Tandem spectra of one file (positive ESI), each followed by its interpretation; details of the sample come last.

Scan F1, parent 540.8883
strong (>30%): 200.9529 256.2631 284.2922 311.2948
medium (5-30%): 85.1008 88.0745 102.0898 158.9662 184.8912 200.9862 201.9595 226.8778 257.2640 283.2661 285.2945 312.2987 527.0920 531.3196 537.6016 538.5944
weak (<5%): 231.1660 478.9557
Likely inorganic or metal-containing ion. A better scan would help confirm this. Retention 412 s.

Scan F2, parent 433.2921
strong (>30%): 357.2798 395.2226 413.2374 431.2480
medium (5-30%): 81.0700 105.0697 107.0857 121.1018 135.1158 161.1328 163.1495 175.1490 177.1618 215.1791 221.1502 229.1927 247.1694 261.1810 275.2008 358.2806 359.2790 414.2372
Composition C24H42NaO5+; not identified further. Another ion of the same compound would help confirm this. Retention 356 s.

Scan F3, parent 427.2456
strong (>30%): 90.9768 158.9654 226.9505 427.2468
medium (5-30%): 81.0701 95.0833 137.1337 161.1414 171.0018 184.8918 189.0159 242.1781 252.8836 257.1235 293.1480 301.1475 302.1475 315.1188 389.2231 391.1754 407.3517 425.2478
Ion formula probably C24H36NaO5+. A better scan would help confirm this. Much of the strong signal is not assigned to this ion. Retention 412 s.

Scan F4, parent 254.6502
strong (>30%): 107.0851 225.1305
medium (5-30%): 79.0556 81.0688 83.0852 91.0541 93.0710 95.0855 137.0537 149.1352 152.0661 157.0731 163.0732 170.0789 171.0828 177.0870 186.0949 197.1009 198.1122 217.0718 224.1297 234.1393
No confident match or formula. Retention 357 s.

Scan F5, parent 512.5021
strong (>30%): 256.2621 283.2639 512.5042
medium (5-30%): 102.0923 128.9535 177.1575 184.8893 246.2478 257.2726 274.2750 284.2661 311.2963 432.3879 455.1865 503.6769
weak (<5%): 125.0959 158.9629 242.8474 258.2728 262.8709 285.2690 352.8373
Composition C32H66NO3+; not identified further. A better scan would help confirm this. Retention 403 s.
Peak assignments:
  512.5042 precursor
  311.2963 C20H39O2+
  283.2639 C18H35O2+
  274.2750 C16H36NO2+
  256.2621 C16H34NO+
  125.0959 C8H13O+
  102.0923 C5H12NO+

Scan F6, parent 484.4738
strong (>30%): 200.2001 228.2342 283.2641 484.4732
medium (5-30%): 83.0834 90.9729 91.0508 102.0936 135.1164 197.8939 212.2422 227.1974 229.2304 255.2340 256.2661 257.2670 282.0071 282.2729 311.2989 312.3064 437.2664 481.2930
Composition C30H62NO3+; not identified further. A better scan would help confirm this. Retention 398 s.

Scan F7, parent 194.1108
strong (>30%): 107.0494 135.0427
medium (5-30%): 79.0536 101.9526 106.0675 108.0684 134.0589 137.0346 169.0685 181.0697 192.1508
Not annotated. Retention 365 s.

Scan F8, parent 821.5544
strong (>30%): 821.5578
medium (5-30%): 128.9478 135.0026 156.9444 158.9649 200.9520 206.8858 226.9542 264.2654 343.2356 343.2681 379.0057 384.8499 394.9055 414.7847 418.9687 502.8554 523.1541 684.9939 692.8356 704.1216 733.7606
Ion formula probably C48H78NaO9+. Another ion of the same compound would help confirm this. Retention 411 s.

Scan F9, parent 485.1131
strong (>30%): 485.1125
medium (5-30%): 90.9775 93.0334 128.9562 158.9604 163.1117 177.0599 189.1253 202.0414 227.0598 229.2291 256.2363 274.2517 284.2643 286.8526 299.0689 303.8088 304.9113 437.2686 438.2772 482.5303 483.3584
Composition C23H21F3N2NaO3S+; not identified further. Another ion of the same compound would help confirm this. Retention 409 s.

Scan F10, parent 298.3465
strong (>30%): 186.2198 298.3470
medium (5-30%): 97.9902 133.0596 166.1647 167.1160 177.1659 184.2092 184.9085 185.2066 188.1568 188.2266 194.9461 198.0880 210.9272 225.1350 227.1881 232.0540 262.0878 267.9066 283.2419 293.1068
Ion formula probably C20H44N+. Retention 349 s.

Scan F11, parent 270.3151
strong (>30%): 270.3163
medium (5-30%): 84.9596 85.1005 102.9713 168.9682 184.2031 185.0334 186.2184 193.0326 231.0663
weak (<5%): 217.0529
Composition C18H40N+; not identified further. Retention 365 s.

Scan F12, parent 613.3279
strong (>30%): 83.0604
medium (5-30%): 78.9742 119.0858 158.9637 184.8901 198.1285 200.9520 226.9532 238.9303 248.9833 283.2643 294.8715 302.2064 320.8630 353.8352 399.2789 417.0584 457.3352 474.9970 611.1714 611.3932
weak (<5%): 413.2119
Ion formula probably C34H37N12+. A better scan would help confirm this. Retention 413 s.
Peak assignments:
  198.1285 C14H16N+
  119.0858 C9H11+
  83.0604 C4H7N2+

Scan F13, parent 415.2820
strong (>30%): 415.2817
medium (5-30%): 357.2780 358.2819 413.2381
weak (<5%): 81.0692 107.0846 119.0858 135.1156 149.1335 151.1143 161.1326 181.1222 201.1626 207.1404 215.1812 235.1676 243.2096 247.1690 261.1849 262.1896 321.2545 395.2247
Likely ChenoDeoxyCholic acid, CC(CCC(=O)O)C1CCC2C3C(O)CC4CC(O)CCC4(C)C3CCC12C or a close isomer (C24H40O4, [M+Na]+). Retention 351 s.
Peak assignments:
  415.2817 precursor
  261.1849 C17H25O2+
  247.1690 C16H23O2+
  235.1676 C13H24NaO2+
  201.1626 C15H21+
  181.1222 C11H17O2+
  161.1326 C12H17+
  119.0858 C9H11+
  107.0846 C8H11+
  81.0692 C6H9+
Possible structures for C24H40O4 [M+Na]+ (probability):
  Deoxycholic acid, CC(CCC(=O)O)C1CCC2C3CCC4CC(O)CCC4(C)C3CC(O)C12C: 30%
  ChenoDeoxyCholic acid, CC(CCC(=O)O)C1CCC2C3C(O)CC4CC(O)CCC4(C)C3CCC12C: 6%
  CC(CCC(=O)O)C1CCC2C3CCC4CC(O)CCC4(C)C3C(O)CC12C: 5%
  Hyodeoxycholic acid, CC(CCC(=O)O)C1CCC2C3CC(O)C4CC(O)CCC4(C)C3CCC12C: 3%
  something else: 56%

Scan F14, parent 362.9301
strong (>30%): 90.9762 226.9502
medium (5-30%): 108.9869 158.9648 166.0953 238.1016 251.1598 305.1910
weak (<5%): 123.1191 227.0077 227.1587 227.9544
Probably not a sample metabolite as such: salt cluster ion, C2H9O10SNa6+. Retention 408 s.

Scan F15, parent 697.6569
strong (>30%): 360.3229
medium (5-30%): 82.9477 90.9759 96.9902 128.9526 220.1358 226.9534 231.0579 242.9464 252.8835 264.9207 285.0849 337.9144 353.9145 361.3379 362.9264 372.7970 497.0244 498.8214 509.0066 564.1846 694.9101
Composition C44H86N2NaO2+; not identified further. A better scan would help confirm this. Retention 384 s.
Peak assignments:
  360.3229 C22H43NNaO+

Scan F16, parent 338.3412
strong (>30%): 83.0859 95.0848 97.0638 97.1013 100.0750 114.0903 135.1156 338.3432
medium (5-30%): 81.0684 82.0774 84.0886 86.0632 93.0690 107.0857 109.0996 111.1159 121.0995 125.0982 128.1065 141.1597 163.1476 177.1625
Ion C22H44NO+, likely [M+H]+ of C22H43NO; structure open. Likely class: Fatty Acyls. Retention 381 s.
Peak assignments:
  338.3432 precursor
  163.1476 C12H19+
  128.1065 C7H14NO+
  114.0903 C6H12NO+
  111.1159 C8H15+
  107.0857 C8H11+
  100.0750 C5H10NO+
  97.1013 C7H13+
  97.0638 C6H9O+
  95.0848 C7H11+
  93.0690 C7H9+
  83.0859 C6H11+

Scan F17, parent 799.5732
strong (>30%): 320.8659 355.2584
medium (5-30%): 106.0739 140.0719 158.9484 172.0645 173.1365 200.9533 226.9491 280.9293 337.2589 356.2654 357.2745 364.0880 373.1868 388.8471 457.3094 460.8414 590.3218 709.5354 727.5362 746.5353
Ion formula probably C48H79O9+. A better scan would help confirm this. Much of the strong signal is not assigned to this ion. Retention 411 s.

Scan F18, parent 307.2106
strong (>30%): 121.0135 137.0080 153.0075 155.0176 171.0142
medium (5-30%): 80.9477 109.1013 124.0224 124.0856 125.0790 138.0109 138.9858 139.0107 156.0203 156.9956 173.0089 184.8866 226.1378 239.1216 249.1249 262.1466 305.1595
Low-mass fragments fit 109.1013 C8H13+. Retention 405 s.

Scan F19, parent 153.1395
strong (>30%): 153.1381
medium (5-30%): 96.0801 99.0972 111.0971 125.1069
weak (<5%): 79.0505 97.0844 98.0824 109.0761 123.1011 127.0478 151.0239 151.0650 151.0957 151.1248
Composition C9H17N2+; not identified further. Retention 402 s.

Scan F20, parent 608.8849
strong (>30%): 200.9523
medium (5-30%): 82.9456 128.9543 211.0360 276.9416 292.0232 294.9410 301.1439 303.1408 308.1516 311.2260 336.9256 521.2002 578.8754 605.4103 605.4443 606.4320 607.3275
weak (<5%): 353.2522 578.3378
Likely inorganic or metal-containing ion. A better scan would help confirm this. Retention 394 s.

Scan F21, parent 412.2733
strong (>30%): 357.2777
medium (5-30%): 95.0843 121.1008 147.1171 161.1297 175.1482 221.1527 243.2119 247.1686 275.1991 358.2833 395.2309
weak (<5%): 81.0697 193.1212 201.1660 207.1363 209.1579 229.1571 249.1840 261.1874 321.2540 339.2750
Low-mass fragments fit 147.1171 C11H15+, 121.1008 C9H13+. Retention 355 s.

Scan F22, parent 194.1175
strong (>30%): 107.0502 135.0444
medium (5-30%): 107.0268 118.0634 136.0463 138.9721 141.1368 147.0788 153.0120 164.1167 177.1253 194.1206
Ion formula probably C11H16NO2+. A better scan would help confirm this. Retention 359 s.

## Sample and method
Source: Peptoniphilus lacrimalis
Instrument: maXis
Study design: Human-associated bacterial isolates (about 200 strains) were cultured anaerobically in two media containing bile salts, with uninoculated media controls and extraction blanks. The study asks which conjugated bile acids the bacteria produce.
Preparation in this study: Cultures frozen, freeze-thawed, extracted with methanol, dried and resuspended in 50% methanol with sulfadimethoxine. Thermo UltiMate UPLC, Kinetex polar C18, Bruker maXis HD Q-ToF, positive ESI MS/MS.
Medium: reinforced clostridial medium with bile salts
Time: 72 h anaerobic incubation
Material: bacterial culture
Strain: Peptoniphilus lacrimalis DNF00528
Extract: methanol
Method: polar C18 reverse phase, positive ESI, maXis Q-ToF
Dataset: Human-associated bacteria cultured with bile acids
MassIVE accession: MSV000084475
